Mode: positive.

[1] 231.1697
(86.0963,100) C5H12N+
(172.0969,19) C8H14NO3+ (C3H9N lost)
(120.0807,16) C8H10N+
(186.0904,14)
(213.0999,13)
(214.1215,12)
(214.0854,10)
(203.1174,9)
(132.1016,9) C6H14NO2+ (C5H9NO lost)
(213.1380,9)
(137.1069,9) C8H13N2+ (C3H10O3 lost)
(84.0808,8) C5H10N+
(83.0854,7) C6H11+
(91.0541,7) C7H7+
(189.1017,6)
(185.1644,6) C10H21N2O+ (CH2O2 lost)
(113.0594,6) C6H9O2+
(200.1061,6)
(171.0797,4)
(112.0754,3)
(107.0490,3)
(144.0801,3)
(175.0969,3)
(118.0860,3)
(185.1067,3)
(137.0706,3)
(172.0750,2)
(131.0485,2)
Interpretation: [M+H]+ of C11H22N2O3; a weak lead is ValylIsoleucine, CCC(C)C(NC(=O)C(N)C(C)C)C(=O)O or something close to it. Likely class: Carboxylic acids and derivatives. Confidence 0.60. Observed at 2.1 min.

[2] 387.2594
(171.1488,100) C9H19N2O+
(86.0963,77) C5H12N+
(199.1435,46) C10H19N2O2+
(290.1484,42)
(86.0599,40) C4H8NO+
(189.1226,22) C8H17N2O3+
(129.1019,22) C6H13N2O+
(143.1176,21) C7H15N2O+
(171.0760,19) C7H11N2O3+
(120.0805,16) C8H10N+
(143.0812,15) C6H11N2O2+
(199.1797,10) C11H23N2O+
(102.0547,10) C4H8NO2+
(136.0757,9) C8H10NO+
(157.0972,8) C7H13N2O2+
(132.1016,8) C6H14NO2+
(231.1701,7) C11H23N2O3+
(171.1129,7) C8H15N2O2+
(110.0712,7) C5H8N3+
(288.1913,6) C13H26N3O4+ (C5H9NO lost)
(114.0548,6) C5H8NO2+
(268.1287,6)
(177.1015,6) C10H13N2O+
(115.0863,5) C5H11N2O+
(84.0806,5) C5H10N+
(84.0443,4) C4H6NO+
(142.0497,4) C6H8NO3+
(161.0920,4) C6H13N2O3+
Interpretation: Likely formula C18H34N4O5 ([M+H]+, ion C18H35N4O5+). Likely class: Polypeptides. Confidence 0.81. Observed at 2.1 min.

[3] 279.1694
(86.0963,100) C5H12N+
(120.0804,72) C8H10N+
(166.0858,15) C9H12NO2+
(279.1692,9) precursor
(149.0230,2)
(233.1641,2)
(132.1015,2)
(171.1253,1)
(103.0538,1)
Interpretation: [M+H]+ of C15H22N2O3; a weak lead is H-Leu-Phe-OH, CC(C)CC(N)C(=O)NC(Cc1ccccc1)C(=O)O or something close to it. Likely class: Carboxylic acids and derivatives. Confidence 0.53. Observed at 2.1 min.
Structure candidates for C15H22N2O3 [M+H]+, most likely first: H-Leu-Phe-OH, CC(C)CC(N)C(=O)NC(Cc1ccccc1)C(=O)O (0.53); H-Ile-Phe, CCC(C)C(N)C(=O)NC(Cc1ccccc1)C(=O)O (0.06); none of these (0.41)

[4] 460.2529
(246.1329,100) C11H20NO5+
(460.2550,41) precursor
(123.1164,25) C9H15+
(189.0751,19) C8H13O5+
(216.1226,11) C10H18NO4+
(84.0807,8) C5H10N+
(81.0698,8) C6H9+
(102.0911,8) C5H12NO+
(99.0438,7) C5H7O2+
(101.0230,7) C4H5O3+
(145.0491,5) C6H9O4+
(115.0387,5) C5H7O3+
(206.1019,4) C8H16NO5+
(272.1480,4) C13H22NO5+
(86.0962,4)
(159.0648,2)
(291.1424,2)
(120.0803,2)
(328.2099,1)
(95.0853,1)
(86.0599,1)
(127.0864,1)
(215.1389,1)
Interpretation: Likely formula C22H37NO9 ([M+H]+, ion C22H38NO9+). Confidence 0.87. Observed at 2.1 min.
Structure candidates for C22H37NO9 [M+H]+, most likely first: COC(=O)CCC(=O)OC1CC(C)(C)N(CCOC(=O)CCC(=O)OCCO)C(C)(C)C1 (in silico) (0.20); none of these (0.80)

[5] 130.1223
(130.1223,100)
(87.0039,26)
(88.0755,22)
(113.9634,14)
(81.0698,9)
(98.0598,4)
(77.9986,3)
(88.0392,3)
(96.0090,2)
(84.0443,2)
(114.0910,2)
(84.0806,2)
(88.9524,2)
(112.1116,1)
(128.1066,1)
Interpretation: Likely formula C7H15NO ([M+H]+, ion C7H16NO+). Observed at 2.1 min.

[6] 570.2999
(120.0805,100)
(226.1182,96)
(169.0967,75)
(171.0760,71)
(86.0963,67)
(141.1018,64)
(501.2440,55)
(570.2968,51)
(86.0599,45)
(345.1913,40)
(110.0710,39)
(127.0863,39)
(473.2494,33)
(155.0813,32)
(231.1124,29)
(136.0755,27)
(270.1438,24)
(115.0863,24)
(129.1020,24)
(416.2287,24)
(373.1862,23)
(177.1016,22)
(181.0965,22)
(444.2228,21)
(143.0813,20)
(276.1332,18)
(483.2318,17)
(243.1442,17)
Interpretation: Small ions: 171.0760 C7H11N2O3+, 169.0967 C8H13N2O2+, 155.0813 C7H11N2O2+, 143.0813 C6H11N2O2+, 141.1018 C7H13N2O+, 136.0755 C8H10NO+, 129.1020 C6H13N2O+, 127.0863 C6H11N2O+, 120.0805 C8H10N+, 115.0863 C5H11N2O+, 110.0710 C5H8N3+, 86.0963 C5H12N+, 86.0599 C4H8NO+. Formula candidates: C27H44N3O10+ 0.13. Observed at 2.2 min.

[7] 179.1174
(179.1175,100) precursor
(162.1274,19)
(151.1224,4) C9H15N2+ (CO lost)
(164.0941,4) C9H12N2O+•
(82.0650,3) C5H8N+ (C5H7NO lost)
(123.0912,3) C7H11N2+ (C3H4O lost)
(120.0804,3) C8H10N+ (C2H5NO lost)
(134.0962,3) C9H12N+ (CH3NO lost)
(136.1117,3) C9H14N+ (HNCO lost)
(137.0702,2) C7H9N2O+ (C3H6 lost)
(151.0860,2) C8H11N2O+ (C2H4 lost)
(109.0756,2) C6H9N2+ (C4H6O lost)
(162.0913,2) C10H12NO+ (NH3 lost)
(94.0651,2) C6H8N+ (C4H7NO lost)
(137.1070,2) C8H13N2+ (C2H2O lost)
(111.0551,2) C5H7N2O+ (C5H8 lost)
(96.0806,2) C6H10N+ (C4H5NO lost)
(122.0961,2) C8H12N+ (C2H3NO lost)
(108.0806,2) C7H10N+ (C3H5NO lost)
(138.0784,1)
(110.0598,1) C6H8NO+ (C4H7N lost)
(106.0649,1) C7H8N+ (C3H7NO lost)
(138.0912,1) C8H12NO+ (C2H3N lost)
(80.0494,1) C5H6N+ (C5H9NO lost)
(164.0400,1)
(161.1075,1) C10H13N2+ (H2O lost)
(164.1306,1)
(91.0542,1) C7H7+ (C3H8N2O lost)
Interpretation: Ion formula C10H15N2O+; adduct and structure open. Confidence 0.93. Observed at 2.2 min.

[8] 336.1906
(86.0963,100) C5H12N+
(120.0805,52) C8H10N+
(166.0856,26) C9H12NO2+
(171.1126,21) C8H15N2O2+
(223.1075,19) C11H15N2O3+
(177.1022,19) C10H13N2O+
(110.0712,15) C5H8N3+
(336.1918,14) precursor
(143.1176,11) C7H15N2O+
(84.0808,8) C5H10N+
(136.0755,8) C8H10NO+
(121.0840,7)
(144.0652,6) C6H10NO3+
(86.0599,6) C4H8NO+
(167.0699,6) C9H11O3+
(165.1019,4)
(223.0697,3)
(129.1020,3)
(318.1811,3)
(98.0600,2)
(144.1209,2)
(308.1690,2)
(185.1631,2)
(116.0705,2)
(102.0913,2)
(193.0959,2)
(87.0995,2)
(301.1633,2)
Interpretation: [M+H]+ of C17H25N3O4; a weak lead is Ile-Gly-Phe, CCC(C)C(N)C(=O)NCC(=O)NC(Cc1ccccc1)C(=O)O or something close to it. Likely class: Polypeptides. Confidence 0.58. Observed at 2.2 min.
Structure candidates for C17H25N3O4 [M+H]+, most likely first: Ile-Gly-Phe, CCC(C)C(N)C(=O)NCC(=O)NC(Cc1ccccc1)C(=O)O (0.58); Leu-Gly-Phe, CC(C)CC(N)C(=O)NCC(=O)NC(Cc1ccccc1)C(=O)O (0.15); none of these (0.27)

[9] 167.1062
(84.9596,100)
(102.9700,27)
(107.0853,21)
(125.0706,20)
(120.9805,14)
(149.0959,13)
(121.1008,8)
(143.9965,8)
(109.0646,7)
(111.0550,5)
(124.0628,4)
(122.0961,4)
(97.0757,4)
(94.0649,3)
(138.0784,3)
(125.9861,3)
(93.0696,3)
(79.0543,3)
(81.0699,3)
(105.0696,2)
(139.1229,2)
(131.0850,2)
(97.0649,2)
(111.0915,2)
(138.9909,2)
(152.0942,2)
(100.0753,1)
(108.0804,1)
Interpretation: Likely formula C10H14O2 ([M+H]+, ion C10H15O2+). Observed at 2.2 min.

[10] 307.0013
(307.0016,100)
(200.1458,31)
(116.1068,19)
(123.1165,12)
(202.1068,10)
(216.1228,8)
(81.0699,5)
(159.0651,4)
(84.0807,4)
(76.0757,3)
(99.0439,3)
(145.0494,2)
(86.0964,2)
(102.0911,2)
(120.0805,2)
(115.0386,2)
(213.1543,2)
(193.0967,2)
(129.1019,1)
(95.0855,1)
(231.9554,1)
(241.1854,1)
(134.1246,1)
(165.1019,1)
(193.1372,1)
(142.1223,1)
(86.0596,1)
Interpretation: Ion formula C10H9ClN4NaO2S+; adduct and structure open. Another ion of the same compound would help confirm this. Observed at 2.2 min.

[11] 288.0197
(157.0145,100)
(156.0110,81) C6H6NO2S+
(108.0441,39) C6H6NO+
(109.0475,38)
(288.0194,37) precursor
(159.0099,13) C6H7O3S+
(158.0064,11)
(93.0525,5)
(92.0492,4) C6H6N+
(132.0134,4)
(111.0632,3)
(110.0597,2)
(133.0174,2)
(96.0443,1)
(79.0179,1)
Interpretation: [M+H]+ of C10H10ClN3O3S, probably Cc1onc(NS(=O)(=O)c2ccc(N)cc2)c1Cl. Confidence 0.73. Observed at 2.3 min.
Structure candidates for C10H10ClN3O3S [M+H]+, most likely first: Cc1onc(NS(=O)(=O)c2ccc(N)cc2)c1Cl (0.73); none of these (0.27)

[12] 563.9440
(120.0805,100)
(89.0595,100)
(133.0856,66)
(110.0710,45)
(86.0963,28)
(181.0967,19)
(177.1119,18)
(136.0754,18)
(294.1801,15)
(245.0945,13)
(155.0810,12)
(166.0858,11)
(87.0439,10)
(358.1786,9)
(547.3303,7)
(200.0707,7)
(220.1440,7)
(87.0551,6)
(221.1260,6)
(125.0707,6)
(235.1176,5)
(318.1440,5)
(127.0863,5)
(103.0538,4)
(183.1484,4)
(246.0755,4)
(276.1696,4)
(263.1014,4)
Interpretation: Small ions: 155.0810 C7H11N2O2+, 136.0754 C8H10NO+, 133.0856 C6H13O3+, 125.0707 C6H9N2O+, 120.0805 C8H10N+, 110.0710 C5H8N3+, 89.0595 C4H9O2+, 87.0551 C3H7N2O+, 87.0439 C4H7O2+, 86.0963 C5H12N+. Observed at 2.3 min.

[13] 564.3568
(120.0805,100)
(110.0710,49)
(89.0595,31) C4H9O2+
(86.0963,29)
(133.0856,24) C6H13O3+
(136.0753,21)
(181.0967,19)
(294.1801,15)
(166.0859,13) C9H12NO2+
(245.0945,13) C18H13O+
(155.0811,12)
(121.0838,8)
(358.1785,8)
(200.0705,8) C12H10NO2+
(87.0552,7)
(246.0753,6) C13H12NO4+
(221.1270,6)
(220.1440,6)
(177.1124,6) C8H17O4+
(125.0707,5)
(263.1013,5)
(103.0539,5) C8H7+
(235.1169,5) C10H19O6+
(318.1436,4)
(183.1487,4)
(292.1387,4) C12H22NO7+
(221.0924,4)
(127.0862,4)
Interpretation: Ion formula C24H54NO13+; adduct and structure open. Likely class: Organooxygen compounds. This scan alone may not settle the call. Confidence 0.98. Observed at 2.3 min.

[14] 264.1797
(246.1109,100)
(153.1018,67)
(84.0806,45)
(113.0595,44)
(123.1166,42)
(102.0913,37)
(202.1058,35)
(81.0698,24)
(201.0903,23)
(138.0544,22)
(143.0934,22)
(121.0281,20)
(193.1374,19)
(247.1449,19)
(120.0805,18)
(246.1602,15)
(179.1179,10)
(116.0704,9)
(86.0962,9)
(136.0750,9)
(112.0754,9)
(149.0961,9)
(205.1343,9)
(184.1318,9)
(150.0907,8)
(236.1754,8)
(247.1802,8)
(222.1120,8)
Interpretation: Small ions: 153.1018 C8H13N2O+, 123.1166 C9H15+, 120.0805 C8H10N+, 116.0704 C5H10NO2+, 102.0913 C5H12NO+, 86.0962 C5H12N+, 84.0806 C5H10N+, 81.0698 C6H9+. Observed at 2.3 min.

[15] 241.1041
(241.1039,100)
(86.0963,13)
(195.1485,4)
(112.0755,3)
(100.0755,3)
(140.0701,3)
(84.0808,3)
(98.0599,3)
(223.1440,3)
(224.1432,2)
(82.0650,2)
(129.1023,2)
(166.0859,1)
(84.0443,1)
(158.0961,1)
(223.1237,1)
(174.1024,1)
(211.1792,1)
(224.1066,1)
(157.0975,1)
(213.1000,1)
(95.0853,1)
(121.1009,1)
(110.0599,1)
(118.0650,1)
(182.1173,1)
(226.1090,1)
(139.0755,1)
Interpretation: Small ions: 118.0650 C8H8N+, 112.0755 C6H10NO+, 110.0599 C6H8NO+, 100.0755 C5H10NO+, 98.0599 C5H8NO+, 95.0853 C7H11+, 86.0963 C5H12N+, 84.0808 C5H10N+, 84.0443 C4H6NO+, 82.0650 C5H8N+. Observed at 2.3 min.

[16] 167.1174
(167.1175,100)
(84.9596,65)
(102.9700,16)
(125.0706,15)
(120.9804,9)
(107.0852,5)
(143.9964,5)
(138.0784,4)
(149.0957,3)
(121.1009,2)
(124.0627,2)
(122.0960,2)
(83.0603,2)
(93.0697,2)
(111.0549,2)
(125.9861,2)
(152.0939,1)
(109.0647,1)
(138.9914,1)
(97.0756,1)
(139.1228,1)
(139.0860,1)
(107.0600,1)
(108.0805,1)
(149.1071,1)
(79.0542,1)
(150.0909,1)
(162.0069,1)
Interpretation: Ion formula C9H15N2O+; adduct and structure open. This scan alone may not settle the call. Observed at 2.3 min.

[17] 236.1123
(159.0649,100) C7H11O4+ (C2H7NO2 lost)
(113.0595,37) C6H9O2+
(120.0806,6)
(176.0704,4)
(117.0546,3)
(116.1067,3)
(100.0754,2)
(191.1174,2)
(139.0862,2)
(218.1171,2)
(218.1540,2)
(108.0443,2)
(176.1067,1)
Interpretation: [M+NH4]+ of C9H14O6, probably triacetin, CC(=O)OCC(COC(C)=O)OC(C)=O. Confidence 0.89. Observed at 2.4 min.
Structure candidates for C9H14O6 [M+NH4]+, most likely first: triacetin, CC(=O)OCC(COC(C)=O)OC(C)=O (0.89); none of these (0.11)

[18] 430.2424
(216.1225,100) C10H18NO4+
(430.2422,31) precursor
(159.0647,27) C7H11O4+
(123.1164,24) C9H15+
(115.0386,11) C5H7O3+
(102.0910,8) C5H12NO+
(81.0698,8) C6H9+
(84.0806,6) C5H10N+ tetrahydropyridinium (piperidine type)
(99.0437,6) C5H7O2+
(242.1379,4) C12H20NO4+
(176.0911,4) C7H14NO4+
(298.1998,2)
(95.0852,2)
(133.0491,1)
Interpretation: [M+H]+ of C21H35NO8, probably COC(=O)CCC(=O)OCCN1C(C)(C)CC(OC(=O)CCC(=O)OC)CC1(C)C. Likely class: Carboxylic acids and derivatives. Confidence 0.78. Observed at 2.4 min.
Structure candidates for C21H35NO8 [M+H]+, most likely first: COC(=O)CCC(=O)OCCN1C(C)(C)CC(OC(=O)CCC(=O)OC)CC1(C)C (0.78); none of these (0.22)

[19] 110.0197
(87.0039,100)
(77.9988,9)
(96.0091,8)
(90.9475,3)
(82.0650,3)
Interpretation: Probably not a sample metabolite as such: magnesium adduct ion, MgC2H4N3O+. This scan alone may not settle the call. Confidence 0.90. Observed at 2.4 min.

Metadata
Sample origin: Homo sapiens
MS platform: Q Exactive
Extract: methanol-water (1:1)
Material: tooth powder
Clinical group: no disease reported
Method: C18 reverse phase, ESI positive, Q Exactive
Study: phase2 1000 teeth
Tags: Teeth, Stains
